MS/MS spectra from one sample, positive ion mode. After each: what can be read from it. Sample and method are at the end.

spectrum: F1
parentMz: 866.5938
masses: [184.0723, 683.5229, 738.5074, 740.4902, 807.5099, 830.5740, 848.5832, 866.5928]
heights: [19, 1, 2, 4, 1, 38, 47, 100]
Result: Losses from the precursor: H2O to 848.5832. Tentatively the lipid PC 40:6;O2 (C48H84NO10P, [M+H]+). Elutes at 241 s.

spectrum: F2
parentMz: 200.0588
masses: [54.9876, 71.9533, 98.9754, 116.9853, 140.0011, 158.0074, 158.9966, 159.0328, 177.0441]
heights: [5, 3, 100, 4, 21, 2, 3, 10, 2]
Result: Likely calcium adduct ion: CaC7H14NO3+. Elutes at 239 s.

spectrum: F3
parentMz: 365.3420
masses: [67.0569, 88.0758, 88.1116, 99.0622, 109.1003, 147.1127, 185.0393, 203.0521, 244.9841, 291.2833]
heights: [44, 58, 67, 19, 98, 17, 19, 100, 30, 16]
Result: Ion formula probably C24H45O2+. This ion alone may not settle the call. Elutes at 221 s.

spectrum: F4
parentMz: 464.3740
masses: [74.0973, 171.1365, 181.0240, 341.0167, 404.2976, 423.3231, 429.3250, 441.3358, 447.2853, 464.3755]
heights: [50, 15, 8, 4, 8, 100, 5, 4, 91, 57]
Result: Ion formula probably C28H50NO4+. This scan alone may not settle the call. Elutes at 227 s.

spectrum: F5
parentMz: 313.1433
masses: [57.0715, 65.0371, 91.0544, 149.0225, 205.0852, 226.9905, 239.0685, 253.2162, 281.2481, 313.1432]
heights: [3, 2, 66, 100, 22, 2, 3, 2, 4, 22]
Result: Fragments: 205.0852 C12H13O3+, 149.0225 C8H5O3+, 91.0544 C7H7+. [M+H]+ of C19H20O4; probably Benzyl butyl phthalate, CCCCOC(=O)c1ccccc1C(=O)OCc1ccccc1 or a near isomer. Class: Benzene and substituted derivatives. Elutes at 206 s.
Structure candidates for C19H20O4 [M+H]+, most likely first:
0.90 Benzyl butyl phthalate, CCCCOC(=O)c1ccccc1C(=O)OCc1ccccc1
0.10 other

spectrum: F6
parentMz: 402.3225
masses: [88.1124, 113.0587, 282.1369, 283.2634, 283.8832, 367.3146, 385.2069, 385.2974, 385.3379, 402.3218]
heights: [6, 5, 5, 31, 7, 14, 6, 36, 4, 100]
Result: Fragments: 385.2974 C22H41O5+, 283.2634 C18H35O2+, 88.1124 C5H14N+. Ion formula probably C22H44NO5+. Elutes at 237 s.

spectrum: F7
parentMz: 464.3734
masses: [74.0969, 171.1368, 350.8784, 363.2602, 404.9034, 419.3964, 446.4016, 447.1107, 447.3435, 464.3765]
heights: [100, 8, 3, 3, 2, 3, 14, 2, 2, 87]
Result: Ion formula probably C28H50NO4+. Class: Steroids and steroid derivatives. This scan alone may not settle the call. Elutes at 247 s.

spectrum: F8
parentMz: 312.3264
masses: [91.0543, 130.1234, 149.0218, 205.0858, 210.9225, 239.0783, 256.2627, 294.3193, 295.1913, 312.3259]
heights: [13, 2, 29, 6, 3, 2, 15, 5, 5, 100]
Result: Losses from the precursor: C4H8 to 256.2627. Ion formula probably C20H42NO+. Elutes at 223 s.

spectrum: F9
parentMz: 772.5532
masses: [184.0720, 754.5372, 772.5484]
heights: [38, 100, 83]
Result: Losses from the precursor: H2O to 754.5372. Likely the lipid PC 34:3;O (C42H78NO9P, [M+H]+). This ion alone may not settle the call. Elutes at 245 s.

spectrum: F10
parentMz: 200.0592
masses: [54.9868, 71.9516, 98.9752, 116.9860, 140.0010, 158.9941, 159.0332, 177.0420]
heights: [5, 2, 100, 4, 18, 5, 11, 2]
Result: Likely calcium adduct ion: CaC7H14NO3+. Elutes at 219 s.

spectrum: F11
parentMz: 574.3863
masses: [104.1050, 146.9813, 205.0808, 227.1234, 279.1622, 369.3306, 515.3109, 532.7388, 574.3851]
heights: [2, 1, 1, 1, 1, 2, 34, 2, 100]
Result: Losses from the precursor: C3H9N to 515.3109. Ion C28H58NNaO7P+, likely [M+Na]+ of C28H58NO7P; structure open. Class: Glycerophospholipids. Elutes at 207 s.

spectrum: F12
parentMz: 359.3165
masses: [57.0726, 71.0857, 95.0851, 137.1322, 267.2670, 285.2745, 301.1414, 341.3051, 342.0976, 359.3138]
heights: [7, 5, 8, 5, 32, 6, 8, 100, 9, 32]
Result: Losses from the precursor: H2O to 341.3051. Main product ions: 341.3051 C21H41O3+, 267.2670 C18H35O+, 95.0851 C7H11+, 71.0857 C5H11+. Likely the lipid MG 18:0 (C21H42O4, [M+H]+). Elutes at 224 s.

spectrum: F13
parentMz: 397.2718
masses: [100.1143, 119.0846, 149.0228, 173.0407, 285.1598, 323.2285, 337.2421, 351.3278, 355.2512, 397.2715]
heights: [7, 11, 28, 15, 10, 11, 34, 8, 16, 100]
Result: The ion is C21H42KO4+. This ion alone may not settle the call. Elutes at 222 s.

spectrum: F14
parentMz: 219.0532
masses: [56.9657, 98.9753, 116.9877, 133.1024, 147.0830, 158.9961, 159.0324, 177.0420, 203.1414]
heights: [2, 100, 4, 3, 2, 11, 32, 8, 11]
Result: Likely metal adduct ion. Elutes at 206 s.

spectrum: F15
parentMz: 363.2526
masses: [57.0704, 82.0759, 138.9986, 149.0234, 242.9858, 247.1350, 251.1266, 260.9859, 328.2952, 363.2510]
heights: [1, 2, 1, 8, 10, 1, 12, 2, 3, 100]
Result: Ion formula probably C20H36NaO4+. This scan alone may not settle the call. Elutes at 211 s.

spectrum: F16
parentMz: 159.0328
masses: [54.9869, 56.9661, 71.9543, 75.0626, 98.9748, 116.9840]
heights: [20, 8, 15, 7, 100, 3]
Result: Likely inorganic or metal-containing ion. Elutes at 218 s.

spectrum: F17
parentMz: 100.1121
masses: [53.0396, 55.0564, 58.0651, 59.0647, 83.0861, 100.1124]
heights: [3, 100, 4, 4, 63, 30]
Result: Losses from the precursor: NH3 to 83.0861. The ion is C6H14N+. This scan alone may not settle the call. Some main peaks are unassigned, so the spectrum may be mixed. Elutes at 226 s.

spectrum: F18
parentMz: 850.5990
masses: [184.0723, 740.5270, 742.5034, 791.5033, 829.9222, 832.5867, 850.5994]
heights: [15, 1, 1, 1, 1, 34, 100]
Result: Losses from the precursor: H2O to 832.5867. Likely the lipid PC 40:6;O (C48H84NO9P, [M+H]+). Elutes at 246 s.

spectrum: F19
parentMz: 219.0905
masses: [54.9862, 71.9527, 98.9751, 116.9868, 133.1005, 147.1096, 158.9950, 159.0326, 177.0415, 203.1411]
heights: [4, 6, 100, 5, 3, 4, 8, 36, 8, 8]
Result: Likely metal adduct ion. Elutes at 219 s.

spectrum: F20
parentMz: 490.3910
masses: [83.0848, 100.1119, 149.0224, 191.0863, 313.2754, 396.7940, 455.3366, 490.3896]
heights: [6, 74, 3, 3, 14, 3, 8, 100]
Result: Ion C30H52NO4+, likely [M+H]+ of C30H51NO4; structure open. Class: Steroids and steroid derivatives. Elutes at 210 s.

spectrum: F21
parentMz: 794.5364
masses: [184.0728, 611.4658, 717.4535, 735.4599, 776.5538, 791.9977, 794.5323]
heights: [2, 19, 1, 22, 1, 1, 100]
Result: Losses from the precursor: C3H9N to 735.4599. Likely the lipid PC 34:3;O (C42H78NO9P, [M+Na]+). Elutes at 245 s.

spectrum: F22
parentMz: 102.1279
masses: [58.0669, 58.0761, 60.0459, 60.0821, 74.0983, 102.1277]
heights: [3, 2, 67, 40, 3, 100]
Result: Ion formula probably C6H16N+. May be an in-source fragment. Elutes at 205 s.

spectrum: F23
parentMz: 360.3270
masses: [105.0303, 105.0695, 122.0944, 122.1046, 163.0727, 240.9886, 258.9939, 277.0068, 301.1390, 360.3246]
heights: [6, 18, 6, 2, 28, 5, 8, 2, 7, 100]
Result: The ion is C24H42NO+. This scan alone may not settle the call. Elutes at 237 s.

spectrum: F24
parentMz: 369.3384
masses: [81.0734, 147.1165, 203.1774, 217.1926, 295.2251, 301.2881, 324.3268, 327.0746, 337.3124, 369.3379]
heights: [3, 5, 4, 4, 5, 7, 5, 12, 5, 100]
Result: Losses from the precursor: CH4O to 337.3124. Ion formula probably C23H45O3+. This scan alone may not settle the call. Elutes at 237 s.

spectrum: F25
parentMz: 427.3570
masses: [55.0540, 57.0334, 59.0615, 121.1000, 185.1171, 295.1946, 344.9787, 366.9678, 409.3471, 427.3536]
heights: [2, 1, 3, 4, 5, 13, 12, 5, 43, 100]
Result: Ion formula probably C29H47O2+. Elutes at 238 s.

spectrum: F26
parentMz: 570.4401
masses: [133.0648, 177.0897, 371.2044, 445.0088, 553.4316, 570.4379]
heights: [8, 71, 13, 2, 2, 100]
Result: Candidate ion formulas, none certain: C32H60NO7+ 0.27. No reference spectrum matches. Elutes at 245 s.

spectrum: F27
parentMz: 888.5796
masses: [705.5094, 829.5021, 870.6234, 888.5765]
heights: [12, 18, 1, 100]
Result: Losses from the precursor: C3H9N to 829.5021. Ion C48H84NNaO10P+, likely [M+Na]+ of C48H84NO10P; structure open. This scan alone may not settle the call. Elutes at 243 s.

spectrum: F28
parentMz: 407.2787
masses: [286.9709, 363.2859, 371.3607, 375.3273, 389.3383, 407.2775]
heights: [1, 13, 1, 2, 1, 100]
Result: Losses from the precursor: CO2 to 363.2859. Ion formula probably C22H40NaO5+. Elutes at 237 s.

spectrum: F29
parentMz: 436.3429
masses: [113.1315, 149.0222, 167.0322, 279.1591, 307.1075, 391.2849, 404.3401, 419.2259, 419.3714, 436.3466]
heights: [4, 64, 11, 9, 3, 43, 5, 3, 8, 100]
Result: Losses from the precursor: C2H7N to 391.2849. Low-mass fragments fit 113.1315 C8H17+. No formula scored well. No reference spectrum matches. Elutes at 215 s.

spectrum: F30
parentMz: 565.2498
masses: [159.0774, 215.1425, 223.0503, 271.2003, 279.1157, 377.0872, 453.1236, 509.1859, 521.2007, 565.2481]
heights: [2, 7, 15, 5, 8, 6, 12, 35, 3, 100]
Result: Losses from the precursor: C4H8 to 509.1859. Ion formula probably C29H43O7P2+. Elutes at 212 s.

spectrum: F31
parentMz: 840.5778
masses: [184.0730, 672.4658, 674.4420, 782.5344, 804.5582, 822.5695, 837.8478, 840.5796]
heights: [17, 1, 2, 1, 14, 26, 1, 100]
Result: Ion formula probably C46H83NO10P+. This ion alone may not settle the call. Elutes at 240 s.

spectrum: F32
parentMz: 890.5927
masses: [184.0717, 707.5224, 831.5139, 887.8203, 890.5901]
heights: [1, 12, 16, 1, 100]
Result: Losses from the precursor: C3H9N to 831.5139. Tentatively the lipid PC 40:5;O2 (C48H86NO10P, [M+Na]+). Elutes at 246 s.

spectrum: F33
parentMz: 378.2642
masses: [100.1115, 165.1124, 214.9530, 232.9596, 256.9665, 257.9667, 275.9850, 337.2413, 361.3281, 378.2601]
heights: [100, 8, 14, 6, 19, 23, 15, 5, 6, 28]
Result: Ion C22H36NO4+, likely [M+H]+ of C22H35NO4; structure open. Class: Benzene and substituted derivatives. Elutes at 207 s.
Structure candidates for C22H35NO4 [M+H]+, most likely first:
0.16 CCCCCCCCOC(=O)c1ccccc1C(=O)OCCN(CC)CC
0.84 other

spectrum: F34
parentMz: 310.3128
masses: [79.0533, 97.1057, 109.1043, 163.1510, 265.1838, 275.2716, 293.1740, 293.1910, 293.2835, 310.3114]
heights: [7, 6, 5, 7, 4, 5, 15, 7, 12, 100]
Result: Losses from the precursor: NH3 to 293.2835. Ion formula probably C20H40NO+. This scan alone may not settle the call. Elutes at 219 s.

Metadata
Source: Ovis aries
Dose: medium
Treatment: gestational BPA
Material: plasma
Title: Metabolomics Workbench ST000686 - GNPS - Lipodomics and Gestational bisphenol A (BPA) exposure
